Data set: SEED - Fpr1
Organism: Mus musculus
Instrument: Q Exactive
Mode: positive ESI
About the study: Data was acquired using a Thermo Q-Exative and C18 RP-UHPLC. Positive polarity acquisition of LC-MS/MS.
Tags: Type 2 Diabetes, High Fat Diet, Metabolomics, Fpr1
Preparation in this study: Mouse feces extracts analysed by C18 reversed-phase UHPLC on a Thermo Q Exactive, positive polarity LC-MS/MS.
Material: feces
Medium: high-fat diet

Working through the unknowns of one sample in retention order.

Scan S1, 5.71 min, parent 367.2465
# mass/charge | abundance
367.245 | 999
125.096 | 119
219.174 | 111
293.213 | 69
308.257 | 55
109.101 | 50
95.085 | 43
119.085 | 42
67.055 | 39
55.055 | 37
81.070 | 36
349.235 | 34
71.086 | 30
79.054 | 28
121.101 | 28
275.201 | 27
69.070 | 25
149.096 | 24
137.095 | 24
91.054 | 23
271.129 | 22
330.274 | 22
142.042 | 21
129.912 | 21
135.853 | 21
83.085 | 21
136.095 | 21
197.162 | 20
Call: Small ions: 149.096 C10H13O+, 125.096 C8H13O+, 121.101 C9H13+, 119.085 C9H11+, 109.101 C8H13+, 95.085 C7H11+, 91.054 C7H7+, 83.085 C6H11+, 81.070 C6H9+, 79.054 C6H7+, 71.086 C5H11+, 69.070 C5H9+, 67.055 C5H7+, 55.055 C4H7+. Commonly read as 91.054 (benzyl or tropylium), though other structures fit. Formula: undetermined. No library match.

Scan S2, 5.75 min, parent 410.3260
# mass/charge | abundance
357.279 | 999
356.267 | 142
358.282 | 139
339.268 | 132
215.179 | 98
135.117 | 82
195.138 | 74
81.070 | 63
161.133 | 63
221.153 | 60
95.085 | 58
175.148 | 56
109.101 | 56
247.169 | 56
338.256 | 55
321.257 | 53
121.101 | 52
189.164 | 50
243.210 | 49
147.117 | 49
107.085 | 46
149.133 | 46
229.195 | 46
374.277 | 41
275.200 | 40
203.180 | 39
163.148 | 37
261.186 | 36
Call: [M+NH4]+ of C24H40O4; probably Deoxycholic acid, CC(CCC(=O)O)C1CCC2C3CCC4CC(O)CCC4(C)C3CC(O)C12C or a near isomer.
Peak assignments: 357.279 = C24H37O2+; 339.268 = C24H35O+; 321.257 = C24H33+; 221.153 = C14H21O2+; 215.179 = C16H23+; 195.138 = C12H19O2+; 189.164 = C14H21+; 175.148 = C13H19+; 161.133 = C12H17+; 149.133 = C11H17+; 147.117 = C11H15+; 135.117 = C10H15+; 121.101 = C9H13+; 109.101 = C8H13+; 107.085 = C8H11+; 95.085 = C7H11+; 81.070 = C6H9+
Ranked candidates for C24H40O4 [M+NH4]+: Deoxycholic acid, CC(CCC(=O)O)C1CCC2C3CCC4CC(O)CCC4(C)C3CC(O)C12C (0.41); Hyodeoxycholic acid, CC(CCC(=O)O)C1CCC2C3CC(O)C4CC(O)CCC4(C)C3CCC12C (0.08); ChenoDeoxyCholic acid, CC(CCC(=O)O)C1CCC2C3C(O)CC4CC(O)CCC4(C)C3CCC12C (0.08); CC(CCC(=O)O)C1CCC2C3CCC4CC(O)CCC4(C)C3C(O)CC12C (0.04); 11beta,12beta-Dihydroxy-5beta-cholan-24-oic Acid, CC(CCC(=O)O)C1CCC2C3CCC4CCCCC4(C)C3C(O)C(O)C12C (0.04); none of these (0.35)

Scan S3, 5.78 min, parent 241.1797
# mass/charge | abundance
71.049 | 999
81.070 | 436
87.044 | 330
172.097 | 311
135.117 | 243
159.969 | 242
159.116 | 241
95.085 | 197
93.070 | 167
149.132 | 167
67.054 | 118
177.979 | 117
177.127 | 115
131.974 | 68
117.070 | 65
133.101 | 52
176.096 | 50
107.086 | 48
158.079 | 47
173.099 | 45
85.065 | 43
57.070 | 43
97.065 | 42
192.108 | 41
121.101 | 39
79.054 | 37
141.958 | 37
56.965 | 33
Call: C14H25O3+; most likely C14H24O3 as [M+H]+. No structure assigned.
Peak assignments: 177.127 = C12H17O+; 159.116 = C12H15+; 149.132 = C11H17+; 135.117 = C10H15+; 117.070 = C9H9+; 107.086 = C8H11+; 97.065 = C6H9O+; 95.085 = C7H11+; 93.070 = C7H9+; 87.044 = C4H7O2+; 85.065 = C5H9O+; 81.070 = C6H9+; 71.049 = C4H7O+; 67.054 = C5H7+; 57.070 = C4H9+
Ranked candidates for C14H24O3 [M+H]+: methyl 12-methoxydodeca-9,11-dienoate, COC=CC=CCCCCCCCC(=O)OC (0.20); none of these (0.80)

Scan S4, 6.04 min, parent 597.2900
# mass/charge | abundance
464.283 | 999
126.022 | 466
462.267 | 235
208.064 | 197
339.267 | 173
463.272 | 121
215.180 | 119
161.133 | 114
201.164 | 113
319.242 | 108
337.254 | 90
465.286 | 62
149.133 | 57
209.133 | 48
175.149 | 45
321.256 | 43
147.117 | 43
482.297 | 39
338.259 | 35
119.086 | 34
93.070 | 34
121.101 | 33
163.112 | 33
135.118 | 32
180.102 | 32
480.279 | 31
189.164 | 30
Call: Small ions: 161.133 C12H17+, 149.133 C11H17+. Formula: undetermined. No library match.

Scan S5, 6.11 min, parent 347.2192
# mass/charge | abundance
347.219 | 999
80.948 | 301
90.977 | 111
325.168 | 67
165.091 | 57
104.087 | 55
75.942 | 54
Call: Tentative composition C19H32NaO4+. Another ion of the same compound would help confirm this.

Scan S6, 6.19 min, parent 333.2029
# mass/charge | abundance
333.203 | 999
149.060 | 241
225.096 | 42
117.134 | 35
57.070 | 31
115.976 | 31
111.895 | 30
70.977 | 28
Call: Tentative composition C18H30NaO4+. Another ion of the same compound would help confirm this.
Peak assignments: 333.203 = C18H30NaO4+ (precursor); 149.060 = C9H9O2+; 57.070 = C4H9+

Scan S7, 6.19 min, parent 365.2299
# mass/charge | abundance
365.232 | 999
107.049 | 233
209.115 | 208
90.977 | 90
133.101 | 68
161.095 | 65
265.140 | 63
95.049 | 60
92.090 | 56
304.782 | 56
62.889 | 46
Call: Small ions: 133.101 C10H13+, 107.049 C7H7O+, 95.049 C6H7O+. Formula: undetermined. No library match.

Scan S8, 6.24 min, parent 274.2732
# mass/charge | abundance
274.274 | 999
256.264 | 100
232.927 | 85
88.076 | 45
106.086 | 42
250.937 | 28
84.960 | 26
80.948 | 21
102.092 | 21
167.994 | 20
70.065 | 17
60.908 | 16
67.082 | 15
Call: Composition C16H36NO2+; not identified further. This scan alone may not settle the call.
Peak assignments: 274.274 = C16H36NO2+ (precursor); 256.264 = C16H34NO+; 106.086 = C4H12NO2+; 102.092 = C5H12NO+; 88.076 = C4H10NO+; 70.065 = C4H8N+
Ranked candidates: Palmitic acid, CCCCCCCCCCCCCCCC(=O)O as [M+NH4]+ (0.30); Lauryldiethanolamine, CCCCCCCCCCCCN(CCO)CCO as [M+H]+ (0.08); Methyl pentadecanoate, CCCCCCCCCCCCCCC(=O)OC as [M+NH4]+ (0.06); none of these (0.56)

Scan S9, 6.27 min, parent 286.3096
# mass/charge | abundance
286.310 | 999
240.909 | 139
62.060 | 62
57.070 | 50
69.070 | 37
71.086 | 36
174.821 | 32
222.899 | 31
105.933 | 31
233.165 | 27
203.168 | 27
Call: Small ions: 71.086 C5H11+, 69.070 C5H9+, 62.060 C2H8NO+, 57.070 C4H9+. Formula: undetermined. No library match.

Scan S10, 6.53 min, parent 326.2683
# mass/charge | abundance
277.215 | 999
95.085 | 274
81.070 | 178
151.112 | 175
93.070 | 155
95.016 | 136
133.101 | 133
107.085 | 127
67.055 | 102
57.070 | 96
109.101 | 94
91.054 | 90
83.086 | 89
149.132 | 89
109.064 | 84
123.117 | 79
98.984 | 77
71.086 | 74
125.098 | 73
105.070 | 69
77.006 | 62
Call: Tentatively the lipid FA 18:3;O methyl ester (C19H32O3, [M+NH4]+).
Peak assignments: 277.215 = C18H29O2+; 151.112 = C10H15O+; 149.132 = C11H17+; 133.101 = C10H13+; 123.117 = C9H15+; 109.101 = C8H13+; 109.064 = C7H9O+; 107.085 = C8H11+; 105.070 = C8H9+; 95.085 = C7H11+; 93.070 = C7H9+; 91.054 = C7H7+; 83.086 = C6H11+; 81.070 = C6H9+; 71.086 = C5H11+; 67.055 = C5H7+; 57.070 = C4H9+

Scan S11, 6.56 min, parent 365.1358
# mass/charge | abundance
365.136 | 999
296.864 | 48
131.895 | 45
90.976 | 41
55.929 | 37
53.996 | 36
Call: Composition C20H22NaO5+; not identified further. Another ion of the same compound would help confirm this.

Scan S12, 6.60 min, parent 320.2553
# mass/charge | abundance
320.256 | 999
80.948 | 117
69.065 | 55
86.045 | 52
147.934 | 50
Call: Composition C18H35NNaO2+; not identified further. Another ion of the same compound would help confirm this.

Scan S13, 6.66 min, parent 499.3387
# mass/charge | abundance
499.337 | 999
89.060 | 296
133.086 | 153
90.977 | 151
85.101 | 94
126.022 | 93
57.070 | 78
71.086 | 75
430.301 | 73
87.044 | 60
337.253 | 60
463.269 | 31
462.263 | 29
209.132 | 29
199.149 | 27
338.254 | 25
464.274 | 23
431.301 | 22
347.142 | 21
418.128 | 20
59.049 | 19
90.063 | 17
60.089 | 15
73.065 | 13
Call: Small ions: 133.086 C6H13O3+, 89.060 C4H9O2+, 87.044 C4H7O2+, 85.101 C6H13+, 71.086 C5H11+, 59.049 C3H7O+, 57.070 C4H9+. Commonly read as 133.086 (polyethylene glycol unit), 89.060 (polyethylene glycol unit), though other structures fit. Formula: undetermined. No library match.

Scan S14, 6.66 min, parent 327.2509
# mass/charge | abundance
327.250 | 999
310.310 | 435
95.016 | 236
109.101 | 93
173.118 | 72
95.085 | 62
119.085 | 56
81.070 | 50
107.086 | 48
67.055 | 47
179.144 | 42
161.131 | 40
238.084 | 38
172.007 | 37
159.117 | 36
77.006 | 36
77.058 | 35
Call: Tentative composition C17H36NaO4+. Another ion of the same compound would help confirm this.

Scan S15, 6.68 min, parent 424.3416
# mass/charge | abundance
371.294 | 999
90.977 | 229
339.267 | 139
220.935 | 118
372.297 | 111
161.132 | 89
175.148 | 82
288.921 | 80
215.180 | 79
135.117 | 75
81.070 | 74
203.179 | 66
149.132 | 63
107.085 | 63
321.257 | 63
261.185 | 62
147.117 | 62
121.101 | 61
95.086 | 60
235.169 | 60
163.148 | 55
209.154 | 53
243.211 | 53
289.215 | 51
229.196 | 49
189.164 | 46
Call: [M+NH4]+ of C25H42O4; probably COC(=O)CCC(C)C1CCC2C3C(O)CC4CC(O)CCC4(C)C3CCC12C or a near isomer.
Peak assignments: 371.294 = C25H39O2+; 339.267 = C24H35O+; 321.257 = C24H33+; 235.169 = C15H23O2+; 215.180 = C16H23+; 209.154 = C13H21O2+; 203.179 = C15H23+; 189.164 = C14H21+; 175.148 = C13H19+; 163.148 = C12H19+; 161.132 = C12H17+; 149.132 = C11H17+; 147.117 = C11H15+; 135.117 = C10H15+; 121.101 = C9H13+; 107.085 = C8H11+; 95.086 = C7H11+; 81.070 = C6H9+
Ranked candidates for C25H42O4 [M+NH4]+: Methyl Deoxycholate, COC(=O)CCC(C)C1CCC2C3CCC4CC(O)CCC4(C)C3CC(O)C12C (0.24); COC(=O)CCC(C)C1CCC2C3C(O)CC4CC(O)CCC4(C)C3CCC12C (0.06); COC(=O)CCC(C)C1CCC2C3CCC4CC(O)CCC4(C)C3C(O)CC12C (0.04); CC(CCC(=O)O)C1CCC2C3C(CCC12C)C1(C)CCC(O)CC1CC3(C)O (0.03); none of these (0.63)

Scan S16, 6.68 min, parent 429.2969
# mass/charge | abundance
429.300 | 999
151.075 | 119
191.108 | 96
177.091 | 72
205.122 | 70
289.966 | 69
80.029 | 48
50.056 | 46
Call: Tentatively COC(=O)CCC(C)C1CCC2C3C(O)CC4CC(O)CCC4(C)C3CCC12C or a related isomer (C25H42O4, [M+Na]+). Likely class: Steroids and steroid derivatives. Another ion of the same compound would help confirm this.
Peak assignments: 429.300 = C25H42NaO4+ (precursor); 205.122 = C13H17O2+; 177.091 = C11H13O2+; 151.075 = C9H11O2+

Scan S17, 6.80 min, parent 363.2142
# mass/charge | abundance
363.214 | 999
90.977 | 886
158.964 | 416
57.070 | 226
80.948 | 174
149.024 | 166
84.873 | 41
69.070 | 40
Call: Composition C19H32NaO5+; not identified further. Another ion of the same compound would help confirm this.

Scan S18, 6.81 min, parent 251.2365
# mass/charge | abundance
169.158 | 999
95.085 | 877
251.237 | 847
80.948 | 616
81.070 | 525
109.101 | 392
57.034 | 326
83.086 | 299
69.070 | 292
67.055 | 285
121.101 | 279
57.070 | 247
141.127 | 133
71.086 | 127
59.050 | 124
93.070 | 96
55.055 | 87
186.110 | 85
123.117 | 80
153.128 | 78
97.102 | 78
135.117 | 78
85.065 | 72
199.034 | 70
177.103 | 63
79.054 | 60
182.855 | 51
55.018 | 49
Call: C17H31O+; most likely C17H30O as [M+H]+. No structure assigned. Likely class: Organooxygen compounds.
Peak assignments: 251.237 = C17H31O+ (precursor); 169.158 = C11H21O+; 153.128 = C10H17O+; 141.127 = C9H17O+; 135.117 = C10H15+; 123.117 = C9H15+; 121.101 = C9H13+; 109.101 = C8H13+; 97.102 = C7H13+; 95.085 = C7H11+; 93.070 = C7H9+; 85.065 = C5H9O+; 83.086 = C6H11+; 81.070 = C6H9+; 79.054 = C6H7+; 71.086 = C5H11+; 69.070 = C5H9+; 67.055 = C5H7+; 59.050 = C3H7O+; 57.070 = C4H9+; 57.034 = C3H5O+; 55.055 = C4H7+; 55.018 = C3H3O+
Ranked candidates for C17H30O [M+H]+: CCCCCCCCC(=O)C=CC1CCCCC1 (in silico) (0.11); none of these (0.89)

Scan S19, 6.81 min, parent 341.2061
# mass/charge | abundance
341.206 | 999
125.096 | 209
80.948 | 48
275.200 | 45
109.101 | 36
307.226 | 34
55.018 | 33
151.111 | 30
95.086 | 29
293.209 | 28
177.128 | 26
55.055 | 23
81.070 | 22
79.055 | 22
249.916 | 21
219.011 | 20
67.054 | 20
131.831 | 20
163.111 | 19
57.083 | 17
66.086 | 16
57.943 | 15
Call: Small ions: 151.111 C10H15O+, 125.096 C8H13O+, 109.101 C8H13+, 95.086 C7H11+, 81.070 C6H9+, 79.055 C6H7+, 67.054 C5H7+, 55.055 C4H7+, 55.018 C3H3O+. Tentative formulas, best first: C17H29N2O5+, score 0.12. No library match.
